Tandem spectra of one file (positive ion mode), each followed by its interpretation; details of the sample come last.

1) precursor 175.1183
70.0652 100 C4H8N+ (loss of C2H7N3O2)
130.0962 50 C5H12N3O+ (loss of CH3NO)
116.0699 18 C5H10NO2+ (loss of CH5N3)
175.1181 15 C6H15N4O2+ (precursor)
158.0913 7 C6H12N3O2+ (loss of NH3)
112.0864 7 C5H10N3+ (loss of CH5NO2)
60.0566 4
71.0689 4
131.0982 3
Result: Likely Arginine, NC(N)=NCCCC(N)C(=O)O (C6H14N4O2, [M+H]+). Likely class: Carboxylic acids and derivatives. (p = 0.85). Observed at 0.2 min.
Ranked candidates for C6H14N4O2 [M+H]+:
  0.85 Arginine, NC(N)=NCCCC(N)C(=O)O
  0.15 something else

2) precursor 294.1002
133.0309 100 C5H9O2S+ (loss of C6H11NO4)
200.0912 43 C9H14NO4+ (loss of C2H6O2S)
248.0954 39 C10H18NO4S+ (loss of CH2O2)
276.0893 38 C11H18NO5S+ (loss of H2O)
143.0562 28
212.0738 28 C10H14NO2S+ (loss of CH6O4)
164.0690 27 C9H10NO2+ (loss of C2H10O4S)
150.0582 23 C5H12NO2S+ (loss of C6H8O4)
230.0850 22 C10H16NO3S+ (loss of CH2O2 + H2O)
228.0683 21 C10H14NO3S+ (loss of CH6O3)
104.0517 20 C4H10NS+ (loss of C7H10O6)
138.0542 19 C7H8NO2+ (loss of C4H12O4S)
112.0405 16 C5H6NO2+ (loss of C6H14O4S)
88.0396 16 C3H6NO2+
184.0608 15 C8H10NO4+ (loss of C3H10O2S)
87.0291 14
161.0670 13
134.0599 12 C8H8NO+ (loss of C3H12O5S)
182.0734 11
136.0740 9 C8H10NO+ (loss of C3H10O5S)
61.0114 9 C2H5S+
134.0345 9
127.0390 8 C6H7O3+ (loss of C5H13NO3S)
258.0783 8 C11H16NO4S+ (loss of 2 H2O)
97.0289 7 C5H5O2+ (loss of C6H15NO4S)
156.0655 7 C7H10NO3+ (loss of C4H10O3S)
166.0509 7
110.0596 6 C6H8NO+ (loss of C5H12O5S)
Result: Best ion formula, uncertain: C11H20NO6S+. Likely class: Carboxylic acids and derivatives. (p = 0.87). Observed at 0.3 min.

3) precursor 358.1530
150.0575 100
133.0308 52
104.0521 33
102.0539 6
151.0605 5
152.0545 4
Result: Best ion formula, uncertain: C16H24NO8+. A better scan would help confirm this. Much of the strong signal is not assigned to this ion. Observed at 0.3 min.

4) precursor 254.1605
195.1122 100 C10H15N2O2+ (loss of CH5N3)
167.1172 24 C9H15N2O+ (loss of C2H5N3O)
125.0699 16 C6H9N2O+ (loss of C5H11N3O)
254.1604 11 C11H20N5O2+ (precursor)
196.1153 9
98.0595 6 C5H8NO+ (loss of C6H12N4O)
194.1283 5 C10H16N3O+ (loss of CH4N2O)
Result: [M+H]+ of C11H19N5O2; a weak lead is Verpacamide A, NC(N)=NCCCC1NC(=O)C2CCCN2C1=O or something close to it. (p = 0.68). Observed at 0.4 min.
Ranked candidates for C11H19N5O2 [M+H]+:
  0.68 Verpacamide A, NC(N)=NCCCC1NC(=O)C2CCCN2C1=O
  0.32 something else

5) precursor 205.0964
146.0592 100 C9H8NO+ (loss of C2H5NO)
118.0641 86 C8H8N+ (loss of C3H5NO2)
143.0722 51
144.0792 41 C10H10N+ (loss of CH3NO2)
132.0798 32 C9H10N+ (loss of C2H3NO2)
142.0642 23 C10H8N+ (loss of CH5NO2)
170.0599 18 C11H8NO+ (loss of H2O + NH3)
130.0641 18 C9H8N+ indolylmethyl (quinolinium)
115.0529 16 C9H7+ (loss of C2H6N2O2)
188.0703 15 C11H10NO2+ (loss of NH3)
159.0912 15 C10H11N2+ tryptophan immonium
117.0586 14
119.0678 6
147.0632 6
91.0538 5 C7H7+ (loss of C4H6N2O2)
145.0820 5
155.0616 4 C10H7N2+ (loss of CH6O2)
160.0750 4
Result: Likely Tryptophan, NC(Cc1c[nH]c2ccccc12)C(=O)O (C11H12N2O2, [M+H]+). Likely class: Indoles and derivatives. (p = 0.72). Observed at 0.9 min.
Ranked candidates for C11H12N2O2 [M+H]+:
  0.72 Tryptophan, NC(Cc1c[nH]c2ccccc12)C(=O)O
  0.28 something else

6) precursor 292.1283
120.0800 100 C8H10N+ (loss of C6H8N2O4)
166.0852 15 C9H12NO2+ (loss of C5H6N2O2)
84.0446 12 C4H6NO+
188.0701 11 C11H10NO2+ (loss of C3H8N2O2)
186.0913 9 C12H12NO+ (loss of C2H6N2O3)
232.0945 8 C13H14NO3+ (loss of CH4N2O)
103.0515 6 C3H7N2O2+ (loss of C11H11NO2)
131.0498 5 C9H7O+ (loss of C5H11N3O3)
121.0822 5
149.0612 5 C9H9O2+ (loss of C5H9N3O2)
130.0520 5
107.0460 4 C2H7N2O3+ (loss of C12H11NO)
146.0592 4
136.0748 3
Result: Best ion formula, uncertain: C14H18N3O4+. A better scan would help confirm this. (p = 0.78). Observed at 1.5 min.
Ranked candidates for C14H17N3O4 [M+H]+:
  0.27 NC(CO)C(=O)NC(Cc1c[nH]c2ccccc12)C(=O)O
  0.73 something else

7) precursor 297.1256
120.0803 100 C8H10N+ (loss of C6H11NO3S)
103.0533 11 C8H7+ (loss of C6H14N2O3S)
176.0573 10
150.0583 7 C5H12NO2S+ (loss of C9H9NO)
121.0820 5
Result: [M+H]+ of C14H20N2O3S; a weak lead is H-Phe-Met-OH, CSCCC(NC(=O)C(N)Cc1ccccc1)C(=O)O or something close to it. Likely class: Carboxylic acids and derivatives. (p = 0.50). Observed at 2.7 min.
Ranked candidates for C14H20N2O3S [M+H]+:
  0.50 H-Phe-Met-OH, CSCCC(NC(=O)C(N)Cc1ccccc1)C(=O)O
  0.50 something else

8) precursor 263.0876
139.0494 100 C6H7N2O2+ (loss of C4H12S2)
139.0852 93 C7H11N2O+ (loss of C3H8OS2)
167.0799 91 C8H11N2O2+ (loss of C2H8S2)
111.0536 64 C5H7N2O+ (loss of C5H12OS2)
215.0846 51 C9H15N2O2S+ (loss of CH4S)
159.0579 28 C6H11N2OS+ (loss of C4H8OS)
187.0915 17 C8H15N2OS+ (loss of C2H4OS)
172.0773 11 C8H14NOS+ (loss of C2H5NOS)
84.0399 10
110.0703 7
112.0525 6
140.0892 6
149.0125 6
195.0905 5
70.0624 5
Result: [M+H]+ of C10H18N2O2S2; a weak lead is 3,6-bis(2-methylsulfanylethyl)piperazine-2,5-dione, CSCCC1NC(=O)C(CCSC)NC1=O or something close to it. Likely class: Carboxylic acids and derivatives. (p = 0.64). Observed at 3.0 min.
Ranked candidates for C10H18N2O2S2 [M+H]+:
  0.64 3,6-bis(2-methylsulfanylethyl)piperazine-2,5-dione, CSCCC1NC(=O)C(CCSC)NC1=O
  0.36 something else

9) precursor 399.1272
399.1275 100 C17H20N4NaO6+ (precursor)
279.0837 15
243.0864 12
356.1169 8 C16H19N3NaO5+ (loss of HNCO)
359.0572 7
360.0672 6
349.0834 6
373.0782 5
335.0699 5
244.0883 5
172.0870 4 C10H10N3+
350.0877 4
Result: [M+Na]+ of C17H20N4O6; best candidate, uncertain: Riboflavin, Cc1cc2nc3c(=O)[nH]c(=O)nc-3n(CC(O)C(O)C(O)CO)c2cc1C. Likely class: Pteridines and derivatives. (p = 0.66). Observed at 3.3 min.
Ranked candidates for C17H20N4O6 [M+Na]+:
  0.66 Riboflavin, Cc1cc2nc3c(=O)[nH]c(=O)nc-3n(CC(O)C(O)C(O)CO)c2cc1C
  0.09 Cc1cc(CC(O)C(O)C(O)CO)c2nc3[nH]c(=O)[nH]c(=O)c3nc2c1C
  0.04 Cc1ccc2c(nc3c(=O)[nH]c(=O)nc-3n2CC(O)C(O)C(O)CO)c1C
  0.04 Cc1cc2nc3[nH]c(=O)n(CC(O)C(O)C(O)CO)c(=O)c3nc2cc1C
  0.17 something else

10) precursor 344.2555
86.0963 100 C5H12N+
199.1816 39 C11H23N2O+ (loss of C6H11NO3)
231.1718 15
87.0985 8
200.1872 4
227.1757 4
194.0876 3
Result: [M+H]+ of C17H33N3O4; a weak lead is Leu-Ile-Val, CCC(C)C(NC(=O)C(N)CC(C)C)C(=O)NC(C(=O)O)C(C)C or something close to it. (p = 0.52). Observed at 3.5 min.
Ranked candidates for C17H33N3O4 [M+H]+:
  0.18 Ile-Ile-Val, CCC(C)C(N)C(=O)NC(C(=O)NC(C(=O)O)C(C)C)C(C)CC
  0.07 Leu-Ile-Val, CCC(C)C(NC(=O)C(N)CC(C)C)C(=O)NC(C(=O)O)C(C)C
  0.07 Ile-Leu-Val, CCC(C)C(N)C(=O)NC(CC(C)C)C(=O)NC(C(=O)O)C(C)C
  0.05 Leu-Leu-Val, CC(C)CC(N)C(=O)NC(CC(C)C)C(=O)NC(C(=O)O)C(C)C
  0.63 something else

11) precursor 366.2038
166.0863 100 C9H12NO2+
120.0807 63 C8H10N+
253.1185 44 C12H17N2O4+ (loss of C6H11NO)
86.0965 40 C5H12N+
173.1286 25 C8H17N2O2+ (loss of C10H11NO3)
207.1128 21 C11H15N2O2+ (loss of C7H13NO3)
201.1241 8 C9H17N2O3+ (loss of C9H11NO2)
167.0897 7
235.1069 6 C12H15N2O3+ (loss of C6H13NO2)
121.0831 6
172.0772 6 C11H10NO+ (loss of C7H18N2O4)
149.0598 4
125.1076 3
208.1161 3
128.1030 3
254.1232 3
Result: C18H28N3O5+; most likely C18H27N3O5 as [M+H]+. No structure assigned. Likely class: Polypeptides. (p = 1.00). Observed at 3.7 min.
Ranked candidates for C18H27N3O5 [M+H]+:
  0.21 Leu-Ser-Phe, CC(C)CC(N)C(=O)NC(CO)C(=O)NC(Cc1ccccc1)C(=O)O
  0.09 Ile-Ser-Phe, CCC(C)C(N)C(=O)NC(CO)C(=O)NC(Cc1ccccc1)C(=O)O
  0.70 something else

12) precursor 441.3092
183.1501 100 C10H19N2O+
211.1439 41 C11H19N2O2+
86.0970 16 C5H12N+
184.1541 13
231.1709 9 C11H23N2O3+
199.1817 7 C11H23N2O+
70.0656 6 C4H8N+
324.2301 4
212.1465 3
227.1678 3
136.0763 3
Result: C22H41N4O5+; most likely C22H40N4O5 as [M+H]+. No structure assigned. A better scan would help confirm this. (p = 0.81). Observed at 3.8 min.

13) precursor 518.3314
184.0753 100 C12H10NO+
104.1080 20 C5H14NO+
518.3315 17
125.0008 7 C2H6O4P+
185.0788 6
500.3214 4
86.0971 4
Result: C26H49NO7P+; most likely C26H48NO7P as [M+H]+. No structure assigned. (p = 0.89). Observed at 6.5 min.

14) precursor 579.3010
155.0118 100
337.2786 34
263.2404 27
98.9849 14 H4O4P+
245.2287 12 C18H29+
338.2816 8
317.0672 8 C16H13O7+
109.1010 6 C8H13+
264.2411 6
123.1172 6 C9H15+
95.0860 5 C7H11+
147.1180 5 C11H15+
163.1496 5 C12H19+
135.1165 4 C10H15+
156.0162 4
133.1009 4
149.1339 3
Result: A weak lead: LPI 18:2, C27H49O12P, [M+H-H2O]+. (p = 0.66). Observed at 6.6 min.

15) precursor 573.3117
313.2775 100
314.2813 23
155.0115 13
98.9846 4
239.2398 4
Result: The ion is C25H50O12P+. Much of the strong signal is not assigned to this ion. Observed at 6.7 min.

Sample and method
Source given for the study: food metagenome
Instrument: maXis
Material: food
Method: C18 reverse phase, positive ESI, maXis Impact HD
Extract: ethanol-water
Project: GFOP - Food - Plate1-26;28
